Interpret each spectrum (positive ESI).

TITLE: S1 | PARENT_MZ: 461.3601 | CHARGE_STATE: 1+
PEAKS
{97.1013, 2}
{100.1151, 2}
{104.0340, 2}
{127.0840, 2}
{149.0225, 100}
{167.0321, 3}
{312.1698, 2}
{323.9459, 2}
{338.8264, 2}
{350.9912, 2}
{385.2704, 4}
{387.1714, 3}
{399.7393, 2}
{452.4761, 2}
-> Likely formula C29H48O4 ([M+H]+, ion C29H49O4+). Class: Benzene and substituted derivatives. RT 3099 s.
Possible structures for C29H48O4 [M+H]+ (probability): 1-O-decyl 2-O-undecyl benzene-1,2-dicarboxylate, CCCCCCCCCCCOC(=O)c1ccccc1C(=O)OCCCCCCCCCC: 20% | 2-henicosoxycarbonylbenzoic acid, CCCCCCCCCCCCCCCCCCCCCOC(=O)c1ccccc1C(=O)O: 7% | none of these: 73%
Fragment ions: 149.0225 = C8H5O3+

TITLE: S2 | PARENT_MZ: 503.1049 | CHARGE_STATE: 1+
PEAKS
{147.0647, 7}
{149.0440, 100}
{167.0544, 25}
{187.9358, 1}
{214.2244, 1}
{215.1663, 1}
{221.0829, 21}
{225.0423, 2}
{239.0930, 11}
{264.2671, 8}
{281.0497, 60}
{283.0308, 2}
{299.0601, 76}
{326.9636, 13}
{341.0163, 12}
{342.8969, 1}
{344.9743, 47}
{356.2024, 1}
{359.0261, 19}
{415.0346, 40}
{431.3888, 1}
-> Fragments with one fitting formula: 149.0440 C5H9O5+, 147.0647 C6H11O4+. RT 3116 s.

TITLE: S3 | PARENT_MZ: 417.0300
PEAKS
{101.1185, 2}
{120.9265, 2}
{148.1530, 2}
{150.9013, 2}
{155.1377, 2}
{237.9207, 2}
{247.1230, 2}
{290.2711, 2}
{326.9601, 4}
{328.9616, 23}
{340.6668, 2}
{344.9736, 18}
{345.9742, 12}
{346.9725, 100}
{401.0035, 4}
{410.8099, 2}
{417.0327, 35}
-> Likely inorganic or metal-containing ion. A better scan would help confirm this. RT 3122 s.

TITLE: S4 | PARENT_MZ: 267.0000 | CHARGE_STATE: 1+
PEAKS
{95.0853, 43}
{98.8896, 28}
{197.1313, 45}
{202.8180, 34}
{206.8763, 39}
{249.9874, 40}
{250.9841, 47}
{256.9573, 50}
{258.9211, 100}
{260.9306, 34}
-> Likely inorganic or metal-containing ion. RT 3126 s.

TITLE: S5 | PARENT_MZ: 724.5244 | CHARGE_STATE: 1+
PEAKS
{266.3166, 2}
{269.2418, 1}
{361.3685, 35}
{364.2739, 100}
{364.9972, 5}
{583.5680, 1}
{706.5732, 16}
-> Ion formula C41H75NO7P+; adduct and structure open. A better scan would help confirm this. RT 3131 s.

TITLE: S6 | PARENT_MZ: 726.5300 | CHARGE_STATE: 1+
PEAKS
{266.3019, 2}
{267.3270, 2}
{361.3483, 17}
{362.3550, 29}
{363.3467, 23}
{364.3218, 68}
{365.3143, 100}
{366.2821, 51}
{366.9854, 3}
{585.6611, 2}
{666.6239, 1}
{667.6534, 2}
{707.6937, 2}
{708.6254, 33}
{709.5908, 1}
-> Ion formula probably C41H75NO7P+. What was isolated is the M+2 isotope of that ion. RT 3138 s.

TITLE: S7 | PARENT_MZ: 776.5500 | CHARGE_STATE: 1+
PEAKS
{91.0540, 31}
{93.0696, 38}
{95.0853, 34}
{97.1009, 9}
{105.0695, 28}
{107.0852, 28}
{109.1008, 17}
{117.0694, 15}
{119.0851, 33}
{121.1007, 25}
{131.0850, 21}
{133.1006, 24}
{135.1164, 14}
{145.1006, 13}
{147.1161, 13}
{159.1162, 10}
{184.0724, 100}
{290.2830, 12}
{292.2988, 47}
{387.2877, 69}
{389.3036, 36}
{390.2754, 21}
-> Fragments with one fitting formula: 159.1162 C12H15+, 147.1161 C11H15+, 145.1006 C11H13+, 135.1164 C10H15+, 133.1006 C10H13+, 131.0850 C10H11+, 121.1007 C9H13+, 119.0851 C9H11+, 117.0694 C9H9+, 109.1008 C8H13+, 107.0852 C8H11+, 105.0695 C8H9+, 97.1009 C7H13+, 95.0853 C7H11+, 93.0696 C7H9+, 91.0540 C7H7+. RT 3182 s.

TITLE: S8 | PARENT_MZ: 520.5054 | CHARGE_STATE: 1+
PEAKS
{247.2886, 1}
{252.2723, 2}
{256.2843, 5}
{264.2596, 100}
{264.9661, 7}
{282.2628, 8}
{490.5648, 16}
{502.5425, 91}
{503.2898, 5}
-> Ion formula C34H66NO2+; adduct and structure open. A better scan would help confirm this. Much of the strong signal is not assigned to this ion. RT 3186 s.

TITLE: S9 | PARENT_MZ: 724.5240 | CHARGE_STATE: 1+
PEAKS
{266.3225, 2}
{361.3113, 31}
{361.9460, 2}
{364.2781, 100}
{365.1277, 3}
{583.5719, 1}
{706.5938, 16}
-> Ion formula C41H75NO7P+; adduct and structure open. A better scan would help confirm this. RT 3190 s.

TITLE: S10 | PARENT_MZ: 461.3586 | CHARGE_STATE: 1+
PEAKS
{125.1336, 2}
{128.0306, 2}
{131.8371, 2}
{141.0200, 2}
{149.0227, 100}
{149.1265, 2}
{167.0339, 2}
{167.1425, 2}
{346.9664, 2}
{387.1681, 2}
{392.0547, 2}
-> Likely formula C29H48O4 ([M+H]+, ion C29H49O4+). Class: Benzene and substituted derivatives. RT 3203 s.
Possible structures for C29H48O4 [M+H]+ (probability): 1-O-decyl 2-O-undecyl benzene-1,2-dicarboxylate, CCCCCCCCCCCOC(=O)c1ccccc1C(=O)OCCCCCCCCCC: 16% | 2-henicosoxycarbonylbenzoic acid, CCCCCCCCCCCCCCCCCCCCCOC(=O)c1ccccc1C(=O)O: 10% | 2-O-heptan-2-yl 1-O-tetradecyl benzene-1,2-dicarboxylate, CCCCCCCCCCCCCCOC(=O)c1ccccc1C(=O)OC(C)CCCCC: 3% | none of these: 71%
Fragment ions: 149.0227 = C8H5O3+

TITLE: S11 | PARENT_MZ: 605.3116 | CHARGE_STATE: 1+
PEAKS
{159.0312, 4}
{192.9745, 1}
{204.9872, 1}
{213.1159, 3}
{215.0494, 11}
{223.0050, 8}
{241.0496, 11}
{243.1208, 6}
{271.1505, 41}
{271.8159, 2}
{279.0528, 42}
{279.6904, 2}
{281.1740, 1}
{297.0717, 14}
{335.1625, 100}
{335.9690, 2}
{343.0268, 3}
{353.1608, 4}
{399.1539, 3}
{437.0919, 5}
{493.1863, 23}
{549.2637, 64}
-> Likely Bis (2,4-di-tert-butylphenyl) pentaerythritol diphosphite, CC(C)(C)c1ccc(OP2OCC3(CO2)COP(Oc2ccc(C(C)(C)C)cc2C(C)(C)C)OC3)c(C(C)(C)C)c1 (C33H50O6P2, [M+H]+). Class: Benzene and substituted derivatives. A better scan would help confirm this. RT 3228 s.
Possible structures for C33H50O6P2 [M+H]+ (probability): Bis (2,4-di-tert-butylphenyl) pentaerythritol diphosphite, CC(C)(C)c1ccc(OP2OCC3(CO2)COP(Oc2ccc(C(C)(C)C)cc2C(C)(C)C)OC3)c(C(C)(C)C)c1: 73% | none of these: 27%
Fragment ions: 279.0528 = C10H17O5P2+ | 335.1625 = C22H23O3+ | 493.1863 = C25H35O6P2+

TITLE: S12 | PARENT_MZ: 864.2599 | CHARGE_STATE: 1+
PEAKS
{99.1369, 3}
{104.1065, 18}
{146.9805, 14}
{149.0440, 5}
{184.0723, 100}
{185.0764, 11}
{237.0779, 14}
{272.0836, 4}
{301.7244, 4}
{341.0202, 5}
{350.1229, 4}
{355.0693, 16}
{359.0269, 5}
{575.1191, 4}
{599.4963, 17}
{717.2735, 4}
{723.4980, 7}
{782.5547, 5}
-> Fragments with one fitting formula: 149.0440 C5H9O5+, 104.1065 C5H14NO+. RT 3235 s.

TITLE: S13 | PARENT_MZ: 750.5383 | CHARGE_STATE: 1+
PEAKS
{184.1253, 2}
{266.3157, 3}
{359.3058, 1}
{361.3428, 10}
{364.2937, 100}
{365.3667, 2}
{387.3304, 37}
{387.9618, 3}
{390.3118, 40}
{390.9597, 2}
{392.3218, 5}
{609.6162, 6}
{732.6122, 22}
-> Ion formula C43H77NO7P+; adduct and structure open. A better scan would help confirm this. RT 3259 s.

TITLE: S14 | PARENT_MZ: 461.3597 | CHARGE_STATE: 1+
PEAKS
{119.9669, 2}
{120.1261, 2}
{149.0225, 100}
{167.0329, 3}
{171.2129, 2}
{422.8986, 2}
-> Ion formula probably C29H49O4+. Class: Benzene and substituted derivatives. RT 3289 s.
Possible structures for C29H48O4 [M+H]+ (probability): 1-O-decyl 2-O-undecyl benzene-1,2-dicarboxylate, CCCCCCCCCCCOC(=O)c1ccccc1C(=O)OCCCCCCCCCC: 20% | 1-O-decyl 2-O-(9-methyldecyl) benzene-1,2-dicarboxylate, CCCCCCCCCCOC(=O)c1ccccc1C(=O)OCCCCCCCCC(C)C: 8% | 2-O-heptan-2-yl 1-O-tetradecyl benzene-1,2-dicarboxylate, CCCCCCCCCCCCCCOC(=O)c1ccccc1C(=O)OC(C)CCCCC: 6% | 1-O-hexadecyl 2-O-(3-methylbutyl) benzene-1,2-dicarboxylate, CCCCCCCCCCCCCCCCOC(=O)c1ccccc1C(=O)OCCC(C)C: 5% | 2-O-(8-methylnonyl) 1-O-undecyl benzene-1,2-dicarboxylate, CCCCCCCCCCCOC(=O)c1ccccc1C(=O)OCCCCCCCC(C)C: 4% | none of these: 57%
Fragment ions: 149.0225 = C8H5O3+

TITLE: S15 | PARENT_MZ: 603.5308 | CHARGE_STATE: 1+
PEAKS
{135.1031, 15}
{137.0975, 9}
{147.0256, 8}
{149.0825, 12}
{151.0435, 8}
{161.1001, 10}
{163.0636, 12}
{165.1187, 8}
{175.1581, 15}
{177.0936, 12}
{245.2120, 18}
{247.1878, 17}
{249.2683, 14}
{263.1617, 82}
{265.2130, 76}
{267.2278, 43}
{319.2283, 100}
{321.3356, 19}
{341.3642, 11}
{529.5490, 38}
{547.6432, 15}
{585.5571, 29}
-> Ion formula C39H71O4+; adduct and structure open. A better scan would help confirm this. RT 3299 s.

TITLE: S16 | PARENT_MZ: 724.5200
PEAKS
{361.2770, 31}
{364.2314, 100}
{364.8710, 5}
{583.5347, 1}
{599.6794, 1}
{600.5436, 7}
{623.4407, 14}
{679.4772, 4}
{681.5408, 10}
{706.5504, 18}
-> Ion formula probably C41H75NO7P+. A better scan would help confirm this. RT 3330 s.

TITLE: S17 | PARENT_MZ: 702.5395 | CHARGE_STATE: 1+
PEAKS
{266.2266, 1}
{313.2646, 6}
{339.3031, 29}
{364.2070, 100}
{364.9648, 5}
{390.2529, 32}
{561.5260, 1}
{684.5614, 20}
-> Ion formula probably C39H77NO7P+. A better scan would help confirm this. RT 3334 s.

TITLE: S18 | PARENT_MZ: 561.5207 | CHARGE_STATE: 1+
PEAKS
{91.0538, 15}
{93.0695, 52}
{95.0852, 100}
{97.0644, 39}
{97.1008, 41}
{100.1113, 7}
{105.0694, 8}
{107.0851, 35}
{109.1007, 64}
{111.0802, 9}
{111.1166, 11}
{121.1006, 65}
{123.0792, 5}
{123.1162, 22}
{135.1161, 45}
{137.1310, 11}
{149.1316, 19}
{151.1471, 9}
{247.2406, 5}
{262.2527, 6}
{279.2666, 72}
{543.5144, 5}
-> Likely formula C37H68O3 ([M+H]+, ion C37H69O3+). RT 3344 s.
Fragment ions: 91.0538 = C7H7+ | 93.0695 = C7H9+ | 95.0852 = C7H11+ | 97.0644 = C6H9O+ | 97.1008 = C7H13+ | 105.0694 = C8H9+ | 107.0851 = C8H11+ | 109.1007 = C8H13+ | 111.0802 = C7H11O+ | 111.1166 = C8H15+ | 121.1006 = C9H13+ | 123.0792 = C8H11O+ | 123.1162 = C9H15+ | 135.1161 = C10H15+ | 137.1310 = C10H17+ | 149.1316 = C11H17+ | 151.1471 = C11H19+ | 247.2406 = C18H31+ | 279.2666 = C19H35O+

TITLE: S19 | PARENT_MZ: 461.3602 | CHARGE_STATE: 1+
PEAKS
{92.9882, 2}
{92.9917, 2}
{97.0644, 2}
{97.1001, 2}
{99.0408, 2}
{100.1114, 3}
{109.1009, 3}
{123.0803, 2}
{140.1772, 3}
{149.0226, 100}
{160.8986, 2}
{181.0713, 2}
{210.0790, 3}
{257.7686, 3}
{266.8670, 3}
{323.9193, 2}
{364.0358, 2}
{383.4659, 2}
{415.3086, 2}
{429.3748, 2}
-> Ion formula probably C29H49O4+. Class: Benzene and substituted derivatives. RT 3349 s.
Fragment ions: 149.0226 = C8H5O3+

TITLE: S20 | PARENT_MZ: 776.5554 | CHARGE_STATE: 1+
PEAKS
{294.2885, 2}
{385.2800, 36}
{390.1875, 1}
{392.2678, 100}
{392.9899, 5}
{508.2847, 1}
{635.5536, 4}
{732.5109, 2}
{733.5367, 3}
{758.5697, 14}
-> Ion formula C45H79NO7P+; adduct and structure open. Class: Glycerophospholipids. A better scan would help confirm this. RT 3352 s.

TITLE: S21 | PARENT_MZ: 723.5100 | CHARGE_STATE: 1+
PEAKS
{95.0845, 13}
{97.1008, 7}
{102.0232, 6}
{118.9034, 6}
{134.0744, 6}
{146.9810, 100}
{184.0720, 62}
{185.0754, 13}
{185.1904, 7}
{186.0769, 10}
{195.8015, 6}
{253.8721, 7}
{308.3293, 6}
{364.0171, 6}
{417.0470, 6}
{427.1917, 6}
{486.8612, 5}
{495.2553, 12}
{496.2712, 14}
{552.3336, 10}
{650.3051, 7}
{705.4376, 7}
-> Fragments with one fitting formula: 97.1008 C7H13+, 95.0845 C7H11+. RT 3357 s.

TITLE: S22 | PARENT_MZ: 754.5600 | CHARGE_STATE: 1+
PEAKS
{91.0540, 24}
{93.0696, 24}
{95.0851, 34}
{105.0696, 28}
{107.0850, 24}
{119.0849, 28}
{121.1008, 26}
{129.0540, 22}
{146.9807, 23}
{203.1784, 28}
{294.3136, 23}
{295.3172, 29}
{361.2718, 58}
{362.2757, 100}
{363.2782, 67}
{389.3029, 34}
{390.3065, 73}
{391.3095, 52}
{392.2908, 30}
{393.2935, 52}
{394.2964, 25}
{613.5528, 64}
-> Fragments with one fitting formula: 129.0540 C6H9O3+, 121.1008 C9H13+, 119.0849 C9H11+, 107.0850 C8H11+, 105.0696 C8H9+, 95.0851 C7H11+, 93.0696 C7H9+, 91.0540 C7H7+. RT 3363 s.

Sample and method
Organism: Mus musculus
MS platform: LTQ Orbitrap Velos
Study design: Mouse lungs were collected after infection with wild-type H7N9 influenza virus, mutant H7N9 viruses or mock inoculum. Lipidomics was measured at 1, 2, 4 and 7 days post infection to follow the host lipid response over time.
Sample: material: lung; time: 7 days; method: lipidomics LC-MS/MS positive mode, LTQ Orbitrap Velos
Dataset: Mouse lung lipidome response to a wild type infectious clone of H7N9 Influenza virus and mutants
Tags: omics, lipidomics, H7N9
Accession: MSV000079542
